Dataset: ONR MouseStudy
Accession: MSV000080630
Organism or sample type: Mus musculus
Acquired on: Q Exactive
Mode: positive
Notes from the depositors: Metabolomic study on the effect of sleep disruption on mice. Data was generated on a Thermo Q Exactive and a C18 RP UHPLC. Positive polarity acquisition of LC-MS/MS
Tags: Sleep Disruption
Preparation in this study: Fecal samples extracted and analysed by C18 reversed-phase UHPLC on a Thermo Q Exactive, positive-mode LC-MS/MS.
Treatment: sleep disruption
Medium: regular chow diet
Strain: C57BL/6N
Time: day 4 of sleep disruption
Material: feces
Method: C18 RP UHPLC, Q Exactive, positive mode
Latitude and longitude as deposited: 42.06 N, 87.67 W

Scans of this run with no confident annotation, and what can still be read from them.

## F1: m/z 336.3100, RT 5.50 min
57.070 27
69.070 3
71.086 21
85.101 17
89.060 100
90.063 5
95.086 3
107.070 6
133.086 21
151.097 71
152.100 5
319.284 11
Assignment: Likely Triethylene Glycol Monododecyl Ether, CCCCCCCCCCCCOCCOCCOCCO or a close isomer (C18H38O4, [M+NH4]+). Estimated probability 0.79.
Peak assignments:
m/z 57.070 C4H9+
m/z 71.086 C5H11+
m/z 85.101 C6H13+
m/z 107.070 C4H11O3+
m/z 151.097 C6H15O4+
m/z 319.284 C18H39O4+ loss of NH3
Candidates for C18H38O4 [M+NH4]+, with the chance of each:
Triethylene Glycol Monododecyl Ether, CCCCCCCCCCCCOCCOCCOCCO (0.79)
2-[2-[2-(10-methylundecoxy)ethoxy]ethoxy]ethanol, CC(C)CCCCCCCCCOCCOCCOCCO (0.03)
none of these (0.18)

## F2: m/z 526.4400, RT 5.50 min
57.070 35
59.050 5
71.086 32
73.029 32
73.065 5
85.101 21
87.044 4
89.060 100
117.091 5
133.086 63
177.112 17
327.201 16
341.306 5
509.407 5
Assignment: Low-mass fragments fit 133.086 C6H13O3+, 89.060 C4H9O2+, 85.101 C6H13+, 73.065 C4H9O+, 73.029 C3H5O2+, 71.086 C5H11+, 57.070 C4H9+. Possible markers: 133.086 (polyethylene glycol unit), 89.060 (polyethylene glycol unit). Formula: undetermined. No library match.

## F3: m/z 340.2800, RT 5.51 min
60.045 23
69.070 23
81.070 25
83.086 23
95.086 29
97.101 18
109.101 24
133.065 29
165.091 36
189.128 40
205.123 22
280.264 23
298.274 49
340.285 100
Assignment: Low-mass fragments fit 109.101 C8H13+, 97.101 C7H13+, 95.086 C7H11+, 83.086 C6H11+, 81.070 C6H9+, 69.070 C5H9+, 60.045 C2H6NO+. Formula: undetermined. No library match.

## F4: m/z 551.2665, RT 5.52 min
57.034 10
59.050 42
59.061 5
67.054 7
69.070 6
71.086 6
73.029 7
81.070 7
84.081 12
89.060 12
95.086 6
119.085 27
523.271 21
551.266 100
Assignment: Neutral losses: CO to 523.271. Low-mass fragments fit 119.085 C9H11+, 95.086 C7H11+, 89.060 C4H9O2+, 84.081 C5H10N+, 81.070 C6H9+, 73.029 C3H5O2+, 71.086 C5H11+, 69.070 C5H9+, 67.054 C5H7+, 59.061 C2H7N2+, 59.050 C3H7O+, 57.034 C3H5O+. Possible markers: 89.060 (polyethylene glycol unit), 84.081 (lysine or pipecolate immonium). Formula: undetermined. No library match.

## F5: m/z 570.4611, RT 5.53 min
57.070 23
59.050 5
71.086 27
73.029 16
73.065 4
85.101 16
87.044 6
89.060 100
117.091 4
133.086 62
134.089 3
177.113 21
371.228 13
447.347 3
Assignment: Tentatively CCCCCCCCCCCCCOCCOCCOCCOCCOCCOCCOCCOCCO or a related isomer (C29H60O9, [M+NH4]+). Estimated probability 0.54.
Peak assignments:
m/z 57.070 C4H9+
m/z 59.050 C3H7O+
m/z 71.086 C5H11+
m/z 73.029 C3H5O2+
m/z 85.101 C6H13+
m/z 87.044 C4H7O2+
m/z 89.060 C4H9O2+
m/z 133.086 C6H13O3+
m/z 177.113 C8H17O4+
m/z 371.228 C16H35O9+
Candidates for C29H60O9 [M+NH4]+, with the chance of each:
CCCCCCCCCCCCCOCCOCCOCCOCCOCCOCCOCCOCCO (0.54)
CC(C)CCCCCCCCCCOCCOCCOCCOCCOCCOCCOCCOCCO (0.05)
CCCCCCCCCCCC(C)OCCOCCOCCOCCOCCOCCOCCOCCO (0.04)
none of these (0.37)

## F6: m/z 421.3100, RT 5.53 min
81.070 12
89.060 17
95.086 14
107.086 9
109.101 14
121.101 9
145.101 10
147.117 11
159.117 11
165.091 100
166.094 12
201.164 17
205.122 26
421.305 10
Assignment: Ion formula probably C29H41O2+. Estimated probability 0.57.
Peak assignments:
m/z 81.070 C6H9+
m/z 95.086 C7H11+
m/z 107.086 C8H11+
m/z 109.101 C8H13+
m/z 121.101 C9H13+
m/z 145.101 C11H13+
m/z 147.117 C11H15+
m/z 159.117 C12H15+
m/z 165.091 C10H13O2+
m/z 201.164 C15H21+
m/z 205.122 C13H17O2+
Candidates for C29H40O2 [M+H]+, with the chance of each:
CC(C)=CCCC(C)=CC=CC(C)=CC=CC1(C)CCc2c(C)c(O)c(C)c(C)c2O1 (0.13)
none of these (0.87)

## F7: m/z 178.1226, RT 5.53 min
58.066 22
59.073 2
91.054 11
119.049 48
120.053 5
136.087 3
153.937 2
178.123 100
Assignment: Ion formula C11H16NO+; adduct and structure open. A better scan would help confirm this. Estimated probability 0.98.
Peak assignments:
m/z 58.066 C3H8N+
m/z 91.054 C7H7+ loss of C4H9NO
m/z 119.049 C8H7O+ loss of C3H9N
m/z 178.123 C11H16NO+ precursor
Candidates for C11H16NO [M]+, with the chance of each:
(2-formylphenyl)methyl-trimethylazanium, C[N+](C)(C)Cc1ccccc1C=O (0.07)
(3-formylphenyl)methyl-trimethylazanium, C[N+](C)(C)Cc1cccc(C=O)c1 (0.04)
none of these (0.89)

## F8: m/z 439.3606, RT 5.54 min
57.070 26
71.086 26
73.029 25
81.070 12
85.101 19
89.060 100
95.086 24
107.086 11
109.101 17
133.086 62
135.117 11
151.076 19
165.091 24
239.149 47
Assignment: Low-mass fragments fit 135.117 C10H15+, 133.086 C6H13O3+, 109.101 C8H13+, 107.086 C8H11+, 95.086 C7H11+, 89.060 C4H9O2+, 85.101 C6H13+, 81.070 C6H9+, 73.029 C3H5O2+, 71.086 C5H11+, 57.070 C4H9+. Possible markers: 133.086 (polyethylene glycol unit), 89.060 (polyethylene glycol unit). Formula: undetermined. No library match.

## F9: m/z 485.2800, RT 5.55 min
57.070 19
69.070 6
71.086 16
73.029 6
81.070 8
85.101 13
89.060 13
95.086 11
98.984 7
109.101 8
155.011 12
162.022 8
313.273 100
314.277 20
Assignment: Low-mass fragments fit 109.101 C8H13+, 95.086 C7H11+, 89.060 C4H9O2+, 85.101 C6H13+, 81.070 C6H9+, 73.029 C3H5O2+, 71.086 C5H11+, 69.070 C5H9+, 57.070 C4H9+. Formula: undetermined. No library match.

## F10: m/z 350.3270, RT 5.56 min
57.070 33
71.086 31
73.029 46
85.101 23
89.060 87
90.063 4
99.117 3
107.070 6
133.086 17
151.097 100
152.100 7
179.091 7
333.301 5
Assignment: Tentatively 2-[2-(2-tridecoxyethoxy)ethoxy]ethanol, CCCCCCCCCCCCCOCCOCCOCCO or a related isomer (C19H40O4, [M+NH4]+). Likely class: Organooxygen compounds. Estimated probability 0.58.
Peak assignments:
m/z 57.070 C4H9+
m/z 71.086 C5H11+
m/z 73.029 C3H5O2+
m/z 85.101 C6H13+
m/z 107.070 C4H11O3+
m/z 151.097 C6H15O4+
m/z 333.301 C19H41O4+ loss of NH3
Candidates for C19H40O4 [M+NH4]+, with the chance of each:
2-[2-(2-tridecoxyethoxy)ethoxy]ethanol, CCCCCCCCCCCCCOCCOCCOCCO (0.58)
2-[2-[2-(11-methyldodecoxy)ethoxy]ethoxy]ethanol, CC(C)CCCCCCCCCCOCCOCCOCCO (0.07)
none of these (0.35)

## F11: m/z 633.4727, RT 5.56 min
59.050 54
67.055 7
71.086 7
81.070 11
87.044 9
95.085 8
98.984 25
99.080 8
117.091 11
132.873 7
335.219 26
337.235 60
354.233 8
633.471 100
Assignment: Ion formula probably C36H66NaO7+. A better scan would help confirm this. Estimated probability 0.78.
Peak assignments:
m/z 59.050 C3H7O+
m/z 67.055 C5H7+
m/z 71.086 C5H11+
m/z 81.070 C6H9+
m/z 87.044 C4H7O2+
m/z 95.085 C7H11+
m/z 99.080 C6H11O+
m/z 117.091 C6H13O2+
m/z 335.219 C18H32NaO4+
m/z 337.235 C18H34NaO4+
m/z 633.471 C36H66NaO7+ precursor

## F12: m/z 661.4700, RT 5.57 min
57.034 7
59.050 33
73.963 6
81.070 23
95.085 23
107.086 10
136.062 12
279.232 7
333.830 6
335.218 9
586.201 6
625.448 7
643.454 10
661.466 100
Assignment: Neutral losses: 2 H2O to 625.448. Low-mass fragments fit 107.086 C8H11+, 95.085 C7H11+, 81.070 C6H9+, 59.050 C3H7O+, 57.034 C3H5O+. Ranked ion formulas (unconfirmed): C39H65O8+ (71% of fragment height). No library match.

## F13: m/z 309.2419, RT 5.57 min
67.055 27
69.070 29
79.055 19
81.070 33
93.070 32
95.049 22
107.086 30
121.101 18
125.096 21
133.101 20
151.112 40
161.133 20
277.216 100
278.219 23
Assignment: Likely the lipid FA 18:3;O methyl ester (C19H32O3, [M+H]+). Estimated probability 0.75.
Peak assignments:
m/z 67.055 C5H7+
m/z 69.070 C5H9+
m/z 79.055 C6H7+
m/z 81.070 C6H9+
m/z 93.070 C7H9+
m/z 95.049 C6H7O+
m/z 107.086 C8H11+
m/z 121.101 C9H13+
m/z 125.096 C8H13O+
m/z 133.101 C10H13+
m/z 151.112 C10H15O+
m/z 161.133 C12H17+
m/z 277.216 C18H29O2+ loss of CH4O

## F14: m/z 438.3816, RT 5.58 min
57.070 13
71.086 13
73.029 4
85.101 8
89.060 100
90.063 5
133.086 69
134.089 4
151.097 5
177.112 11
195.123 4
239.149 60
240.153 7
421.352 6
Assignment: Likely formula C23H48O6 ([M+NH4]+, ion C23H52NO6+). Estimated probability 0.87.
Peak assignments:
m/z 57.070 C4H9+
m/z 71.086 C5H11+
m/z 85.101 C6H13+
m/z 151.097 C6H15O4+
m/z 239.149 C10H23O6+
m/z 421.352 C23H49O6+ loss of NH3
Candidates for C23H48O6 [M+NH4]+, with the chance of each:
2-[2-[2-[2-(2-tridecoxyethoxy)ethoxy]ethoxy]ethoxy]ethanol, CCCCCCCCCCCCCOCCOCCOCCOCCOCCO (0.20)
CCCCCCCCCCCC(C)OCCOCCOCCOCCOCCO (in silico) (0.11)
none of these (0.69)

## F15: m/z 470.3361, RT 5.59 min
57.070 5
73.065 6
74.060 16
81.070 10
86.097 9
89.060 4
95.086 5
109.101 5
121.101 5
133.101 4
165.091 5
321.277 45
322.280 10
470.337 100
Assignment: Low-mass fragments fit 133.101 C10H13+, 121.101 C9H13+, 109.101 C8H13+, 95.086 C7H11+, 89.060 C4H9O2+, 86.097 C5H12N+, 81.070 C6H9+, 74.060 C3H8NO+, 73.065 C4H9O+, 57.070 C4H9+. Possible markers: 86.097 (leucine or isoleucine immonium). Formula: undetermined. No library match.

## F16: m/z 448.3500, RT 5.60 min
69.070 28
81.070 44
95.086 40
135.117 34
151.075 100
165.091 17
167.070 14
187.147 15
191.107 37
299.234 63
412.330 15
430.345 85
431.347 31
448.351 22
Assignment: Ion formula probably C28H47O4+. What was isolated is the M+1 isotope of that ion. Estimated probability 0.53.

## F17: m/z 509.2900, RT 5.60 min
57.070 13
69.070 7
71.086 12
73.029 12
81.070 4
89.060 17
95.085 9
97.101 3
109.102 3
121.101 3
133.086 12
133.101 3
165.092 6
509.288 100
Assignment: Low-mass fragments fit 133.101 C10H13+, 133.086 C6H13O3+, 121.101 C9H13+, 109.102 C8H13+, 97.101 C7H13+, 95.085 C7H11+, 89.060 C4H9O2+, 81.070 C6H9+, 73.029 C3H5O2+, 71.086 C5H11+, 69.070 C5H9+, 57.070 C4H9+. Possible markers: 133.086 (polyethylene glycol unit), 89.060 (polyethylene glycol unit). Formula: undetermined. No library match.

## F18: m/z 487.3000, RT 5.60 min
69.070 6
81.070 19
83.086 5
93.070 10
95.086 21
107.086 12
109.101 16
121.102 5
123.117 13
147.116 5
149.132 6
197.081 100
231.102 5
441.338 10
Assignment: Low-mass fragments fit 149.132 C11H17+, 147.116 C11H15+, 123.117 C9H15+, 121.102 C9H13+, 109.101 C8H13+, 107.086 C8H11+, 95.086 C7H11+, 93.070 C7H9+, 81.070 C6H9+, 69.070 C5H9+. Ranked ion formulas (unconfirmed): C24H43N2O8+ (95% of fragment height). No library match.

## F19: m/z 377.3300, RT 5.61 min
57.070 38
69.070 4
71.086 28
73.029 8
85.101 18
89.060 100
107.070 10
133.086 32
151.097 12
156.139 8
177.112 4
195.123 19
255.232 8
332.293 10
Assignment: Low-mass fragments fit 156.139 C9H18NO+, 133.086 C6H13O3+, 107.070 C4H11O3+, 89.060 C4H9O2+, 85.101 C6H13+, 73.029 C3H5O2+, 71.086 C5H11+, 57.070 C4H9+. Possible markers: 133.086 (polyethylene glycol unit), 89.060 (polyethylene glycol unit). Formula: undetermined. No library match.

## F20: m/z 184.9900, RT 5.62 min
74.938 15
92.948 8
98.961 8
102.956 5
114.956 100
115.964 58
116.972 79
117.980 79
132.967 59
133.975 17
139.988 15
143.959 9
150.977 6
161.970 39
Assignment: Reads as inorganic or metal-containing ion. Estimated probability 0.80.

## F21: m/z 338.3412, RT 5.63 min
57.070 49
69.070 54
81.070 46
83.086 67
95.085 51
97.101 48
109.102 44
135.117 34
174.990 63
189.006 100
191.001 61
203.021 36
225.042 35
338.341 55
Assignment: Ion formula C22H44NO+; adduct and structure open. Estimated probability 1.00.
Peak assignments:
m/z 57.070 C4H9+
m/z 69.070 C5H9+
m/z 81.070 C6H9+
m/z 83.086 C6H11+
m/z 95.085 C7H11+
m/z 97.101 C7H13+
m/z 109.102 C8H13+
m/z 135.117 C10H15+
m/z 338.341 C22H44NO+ precursor

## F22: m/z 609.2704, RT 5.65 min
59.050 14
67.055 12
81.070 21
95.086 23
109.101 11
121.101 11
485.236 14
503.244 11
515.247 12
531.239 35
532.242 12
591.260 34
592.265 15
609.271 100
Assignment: Likely formula C35H36N4O6 ([M+H]+, ion C35H37N4O6+). A better scan would help confirm this. Estimated probability 0.86.
Peak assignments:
m/z 59.050 C3H7O+
m/z 67.055 C5H7+
m/z 81.070 C6H9+
m/z 95.086 C7H11+
m/z 109.101 C8H13+
m/z 121.101 C9H13+
m/z 515.247 C33H31N4O2+ loss of C2H6O4
m/z 531.239 C33H31N4O3+ loss of C2H6O3
m/z 591.260 C35H35N4O5+ loss of H2O
m/z 609.271 C35H37N4O6+ precursor

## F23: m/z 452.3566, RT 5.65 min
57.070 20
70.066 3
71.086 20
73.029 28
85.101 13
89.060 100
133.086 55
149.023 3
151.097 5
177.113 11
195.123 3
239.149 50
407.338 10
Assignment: Likely formula C23H46O7 ([M+NH4]+, ion C23H50NO7+). Likely class: Carboxylic acids and derivatives. Estimated probability 0.86.
Peak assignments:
m/z 57.070 C4H9+
m/z 71.086 C5H11+
m/z 73.029 C3H5O2+
m/z 85.101 C6H13+
m/z 89.060 C4H9O2+
m/z 133.086 C6H13O3+
m/z 151.097 C6H15O4+
m/z 177.113 C8H17O4+
m/z 239.149 C10H23O6+
m/z 407.338 C22H47O6+ loss of CH3NO
Candidates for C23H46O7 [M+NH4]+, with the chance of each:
CCCCCCCCCCCCOCCOCCOCCOCCOCCOC=O (in silico) (0.09)
C=CCCCCCCCCCOCCOCCOCCOCCOCCOCCO (0.07)
none of these (0.84)

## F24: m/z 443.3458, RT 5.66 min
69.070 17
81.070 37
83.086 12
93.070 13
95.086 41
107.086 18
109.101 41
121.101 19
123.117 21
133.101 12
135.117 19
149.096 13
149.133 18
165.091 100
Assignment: Low-mass fragments fit 149.133 C11H17+, 135.117 C10H15+, 133.101 C10H13+, 123.117 C9H15+, 121.101 C9H13+, 109.101 C8H13+, 107.086 C8H11+, 95.086 C7H11+, 93.070 C7H9+, 83.086 C6H11+, 81.070 C6H9+, 69.070 C5H9+. Ranked ion formulas (unconfirmed): C24H47N2O5+ (100% of fragment height). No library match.

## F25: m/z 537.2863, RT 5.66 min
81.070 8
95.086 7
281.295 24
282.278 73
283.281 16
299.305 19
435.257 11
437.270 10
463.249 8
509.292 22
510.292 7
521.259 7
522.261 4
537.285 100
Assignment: Likely formula C33H36N4O3 ([M+H]+, ion C33H37N4O3+).

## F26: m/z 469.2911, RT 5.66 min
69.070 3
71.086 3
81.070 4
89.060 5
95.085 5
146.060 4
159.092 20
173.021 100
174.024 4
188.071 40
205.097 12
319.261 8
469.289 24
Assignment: Likely the lipid LPG O-16:1 (C22H45O8P, [M+H]+). A better scan would help confirm this. Estimated probability 0.82.
Peak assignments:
m/z 89.060 C4H9O2+
m/z 95.085 C7H11+
m/z 173.021 C3H10O6P+
m/z 469.289 C22H46O8P+ precursor

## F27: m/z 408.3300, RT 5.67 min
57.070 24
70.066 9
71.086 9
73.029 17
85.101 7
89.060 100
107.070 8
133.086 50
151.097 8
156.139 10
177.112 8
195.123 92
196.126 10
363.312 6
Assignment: Tentatively 2-[2-[2-(2-dodecoxyethoxy)ethoxy]ethoxy]ethyl formate, CCCCCCCCCCCCOCCOCCOCCOCCOC=O or a related isomer (C21H42O6, [M+NH4]+). Likely class: Carboxylic acids and derivatives. Estimated probability 0.69.
Peak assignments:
m/z 57.070 C4H9+
m/z 71.086 C5H11+
m/z 73.029 C3H5O2+
m/z 85.101 C6H13+
m/z 107.070 C4H11O3+
m/z 151.097 C6H15O4+
m/z 156.139 C9H18NO+
m/z 195.123 C8H19O5+
m/z 363.312 C20H43O5+ loss of CH3NO
Candidates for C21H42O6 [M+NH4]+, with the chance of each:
2-[2-[2-(2-dodecoxyethoxy)ethoxy]ethoxy]ethyl formate, CCCCCCCCCCCCOCCOCCOCCOCCOC=O (0.69)
none of these (0.31)

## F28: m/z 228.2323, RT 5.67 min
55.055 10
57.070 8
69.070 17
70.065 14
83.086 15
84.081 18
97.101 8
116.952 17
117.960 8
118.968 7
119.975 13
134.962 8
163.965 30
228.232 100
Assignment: Likely formula C14H29NO ([M+H]+, ion C14H30NO+). Estimated probability 0.88.
Peak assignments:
m/z 55.055 C4H7+
m/z 57.070 C4H9+
m/z 69.070 C5H9+
m/z 70.065 C4H8N+
m/z 83.086 C6H11+
m/z 84.081 C5H10N+
m/z 97.101 C7H13+
m/z 228.232 C14H30NO+ precursor

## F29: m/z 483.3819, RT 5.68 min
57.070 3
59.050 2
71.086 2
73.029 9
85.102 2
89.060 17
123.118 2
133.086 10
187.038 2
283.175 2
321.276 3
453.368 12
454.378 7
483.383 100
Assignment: Likely formula C30H52O3 ([M+Na]+, ion C30H52NaO3+). A better scan would help confirm this. Estimated probability 0.81.
Peak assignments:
m/z 57.070 C4H9+
m/z 59.050 C3H7O+
m/z 71.086 C5H11+
m/z 73.029 C3H5O2+
m/z 85.102 C6H13+
m/z 123.118 C9H15+
m/z 187.038 C9H8NaO3+
m/z 321.276 C19H38NaO2+
m/z 453.368 C29H50NaO2+ loss of CH2O
m/z 454.378 C29H51NaO2+•
m/z 483.383 C30H52NaO3+ precursor
